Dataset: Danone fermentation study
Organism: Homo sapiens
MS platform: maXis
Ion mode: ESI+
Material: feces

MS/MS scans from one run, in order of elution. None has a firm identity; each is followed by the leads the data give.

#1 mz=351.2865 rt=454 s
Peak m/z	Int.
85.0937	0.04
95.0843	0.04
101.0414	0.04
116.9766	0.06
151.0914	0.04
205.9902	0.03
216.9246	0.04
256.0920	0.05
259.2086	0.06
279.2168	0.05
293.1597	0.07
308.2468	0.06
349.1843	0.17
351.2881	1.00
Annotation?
The ion is C20H40NaO3+. This ion alone may not settle the call.

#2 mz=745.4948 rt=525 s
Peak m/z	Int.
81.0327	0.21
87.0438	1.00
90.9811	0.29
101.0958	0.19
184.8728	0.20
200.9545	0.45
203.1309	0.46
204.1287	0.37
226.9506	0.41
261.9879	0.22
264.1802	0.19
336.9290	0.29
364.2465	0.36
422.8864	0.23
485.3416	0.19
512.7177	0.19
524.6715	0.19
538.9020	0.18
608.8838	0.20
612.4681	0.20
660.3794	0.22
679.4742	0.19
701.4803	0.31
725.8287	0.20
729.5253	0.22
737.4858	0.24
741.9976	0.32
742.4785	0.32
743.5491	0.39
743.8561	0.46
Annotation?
Low-mass fragments fit 101.0958 C6H13O+, 87.0438 C4H7O2+. No confident formula. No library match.

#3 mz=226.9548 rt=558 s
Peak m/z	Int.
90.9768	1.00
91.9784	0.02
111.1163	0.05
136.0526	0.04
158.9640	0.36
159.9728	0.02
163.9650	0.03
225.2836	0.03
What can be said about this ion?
Reads as salt cluster ion (C3HO4F3Na3+).

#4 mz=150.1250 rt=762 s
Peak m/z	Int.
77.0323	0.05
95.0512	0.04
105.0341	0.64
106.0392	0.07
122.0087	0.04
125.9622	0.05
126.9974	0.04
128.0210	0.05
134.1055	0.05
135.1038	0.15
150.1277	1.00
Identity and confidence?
Ion formula probably C10H16N+.

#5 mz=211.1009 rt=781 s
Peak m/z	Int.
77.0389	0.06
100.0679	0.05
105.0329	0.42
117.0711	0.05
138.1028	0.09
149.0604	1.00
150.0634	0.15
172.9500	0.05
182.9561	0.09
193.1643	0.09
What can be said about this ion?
Low-mass fragments fit 138.1028 C7H12N3+, 77.0389 C6H5+. No confident formula. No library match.
